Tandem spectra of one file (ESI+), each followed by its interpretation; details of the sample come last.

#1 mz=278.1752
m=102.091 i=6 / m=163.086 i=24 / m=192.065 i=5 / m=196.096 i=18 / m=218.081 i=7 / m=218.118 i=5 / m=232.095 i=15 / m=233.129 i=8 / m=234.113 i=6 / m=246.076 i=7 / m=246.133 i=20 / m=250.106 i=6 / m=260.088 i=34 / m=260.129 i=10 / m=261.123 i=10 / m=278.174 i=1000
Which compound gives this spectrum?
Best ion formula, uncertain: C16H24NO3+. The call may need more than this one scan. It comes off at 1.8 min.

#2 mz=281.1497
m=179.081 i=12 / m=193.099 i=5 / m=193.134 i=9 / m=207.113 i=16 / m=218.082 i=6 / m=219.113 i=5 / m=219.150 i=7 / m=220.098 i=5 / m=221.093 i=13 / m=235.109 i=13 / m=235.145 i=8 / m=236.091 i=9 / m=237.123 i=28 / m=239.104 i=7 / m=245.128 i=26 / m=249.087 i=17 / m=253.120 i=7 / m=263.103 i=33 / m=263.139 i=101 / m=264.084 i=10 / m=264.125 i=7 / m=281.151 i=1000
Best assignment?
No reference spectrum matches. Formula: undetermined. Mass differences fit H2O to 263.139, 2 H2O to 245.128. It comes off at 1.9 min.

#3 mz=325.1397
m=154.085 i=13 C8H12NO2+ / m=168.065 i=13 C8H10NO3+ / m=209.116 i=17 C12H17O3+ / m=218.080 i=12 C12H12NO3+ / m=219.101 i=12 C13H15O3+ / m=235.142 i=12 / m=237.085 i=16 / m=237.110 i=23 / m=244.096 i=12 C14H14NO3+ loss of CH7NO3 / m=251.102 i=13 C12H15N2O4+ loss of C3H6O2 / m=251.139 i=12 C13H19N2O3+ loss of C2H2O3 / m=261.086 i=21 C13H13N2O4+ loss of C2H8O2 / m=261.119 i=20 / m=262.106 i=23 C14H16NO4+ loss of CH5NO2 / m=263.101 i=16 C13H15N2O4+ loss of C2H6O2 / m=263.138 i=17 C14H19N2O3+ loss of CH2O3 / m=264.083 i=13 / m=265.118 i=23 C13H17N2O4+ loss of C2H4O2 / m=266.103 i=13 / m=275.101 i=16 C14H15N2O4+ loss of CH6O2 / m=275.131 i=16 / m=279.099 i=46 / m=279.129 i=33 / m=280.118 i=34 C14H18NO5+ loss of CH3NO / m=289.082 i=27 / m=289.117 i=38 C15H17N2O4+ loss of 2 H2O / m=290.100 i=13 C15H16NO5+ loss of H2O + NH3 / m=293.080 i=28 / m=293.113 i=31 / m=293.141 i=23 / m=297.109 i=12 / m=297.146 i=14 / m=307.092 i=81 / m=307.128 i=199 C15H19N2O5+ loss of H2O / m=308.111 i=35 C15H18NO6+ loss of NH3 / m=325.139 i=1000 C15H21N2O6+ (precursor)
What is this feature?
Ion C15H21N2O6+, likely [M+H]+ of C15H20N2O6; structure open. It comes off at 1.7 min.

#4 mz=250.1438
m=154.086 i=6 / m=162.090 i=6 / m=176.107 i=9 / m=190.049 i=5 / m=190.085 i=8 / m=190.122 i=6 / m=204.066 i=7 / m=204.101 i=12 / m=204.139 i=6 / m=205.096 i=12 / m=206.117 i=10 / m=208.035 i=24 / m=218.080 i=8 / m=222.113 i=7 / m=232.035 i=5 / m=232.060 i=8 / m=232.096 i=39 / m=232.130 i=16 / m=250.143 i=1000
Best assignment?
Composition C14H20NO3+; not identified further. A better scan would help confirm this. It comes off at 1.8 min.

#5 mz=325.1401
m=247.108 i=19 / m=262.106 i=20 C14H16NO4+ loss of CH5NO2 / m=263.139 i=20 C14H19N2O3+ loss of CH2O3 / m=265.117 i=27 C13H17N2O4+ loss of C2H4O2 / m=275.102 i=47 C14H15N2O4+ loss of CH6O2 / m=279.101 i=23 / m=279.133 i=43 C14H19N2O4+ loss of CH2O2 / m=280.115 i=18 / m=289.118 i=33 C15H17N2O4+ loss of 2 H2O / m=293.111 i=60 C14H17N2O5+ loss of CH4O / m=307.094 i=47 / m=307.128 i=426 C15H19N2O5+ loss of H2O / m=308.112 i=31 C15H18NO6+ loss of NH3 / m=325.140 i=1000 C15H21N2O6+ (precursor)
Annotation?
Ion C15H21N2O6+, likely [M+H]+ of C15H20N2O6; structure open. It comes off at 1.9 min.

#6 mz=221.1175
m=133.101 i=31 C10H13+ loss of C3H4O3 / m=137.059 i=44 C8H9O2+ loss of C5H8O / m=147.080 i=49 C10H11O+ loss of C3H6O2 / m=161.059 i=67 C10H9O2+ loss of C3H8O / m=161.070 i=60 / m=161.096 i=98 C11H13O+ loss of C2H4O2 / m=161.132 i=33 / m=165.054 i=728 C9H9O3+ loss of C4H8 / m=175.075 i=39 C11H11O2+ loss of C2H6O / m=175.110 i=76 / m=177.102 i=64 / m=179.082 i=44 / m=179.106 i=600 C11H15O2+ loss of C2H2O / m=193.048 i=35 / m=193.084 i=44 / m=193.098 i=98 / m=193.120 i=64 / m=203.081 i=365 / m=203.103 i=166 / m=203.122 i=86 / m=215.050 i=31 / m=221.116 i=1000 C13H17O3+ (precursor)
Best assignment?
Best ion formula, uncertain: C13H17O3+. Another ion of the same compound would help confirm this. It comes off at 1.7 min.

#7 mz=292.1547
m=96.080 i=6 C6H10N+ / m=232.097 i=6 C13H14NO3+ loss of C3H8O / m=246.076 i=6 / m=246.113 i=8 / m=247.107 i=6 / m=248.128 i=7 C14H18NO3+ loss of C2H4O / m=256.134 i=5 / m=260.148 i=5 / m=264.086 i=5 / m=264.125 i=7 / m=274.072 i=7 / m=274.104 i=23 / m=274.143 i=76 C16H20NO3+ loss of H2O / m=275.104 i=6 / m=275.139 i=5 / m=292.154 i=1000 C16H22NO4+ (precursor)
Which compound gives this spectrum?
Best ion formula, uncertain: C16H22NO4+. It comes off at 1.9 min.

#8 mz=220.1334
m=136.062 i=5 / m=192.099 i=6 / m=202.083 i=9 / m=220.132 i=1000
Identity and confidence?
Best ion formula, uncertain: C13H18NO2+. A better scan would help confirm this. It comes off at 1.9 min.

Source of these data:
Source given for the study: environmental samples
Acquired on: LTQ Orbitrap Elite
Study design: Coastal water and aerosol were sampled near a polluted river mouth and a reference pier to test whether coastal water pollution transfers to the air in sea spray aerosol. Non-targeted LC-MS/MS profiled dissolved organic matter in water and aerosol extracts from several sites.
Latitude and longitude as deposited: 32.87 N, 117.26 W
Setting: pier ocean water
Extract: PPL solid-phase extraction
Method: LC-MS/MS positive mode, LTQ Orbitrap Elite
Material: seawater or river water
Study: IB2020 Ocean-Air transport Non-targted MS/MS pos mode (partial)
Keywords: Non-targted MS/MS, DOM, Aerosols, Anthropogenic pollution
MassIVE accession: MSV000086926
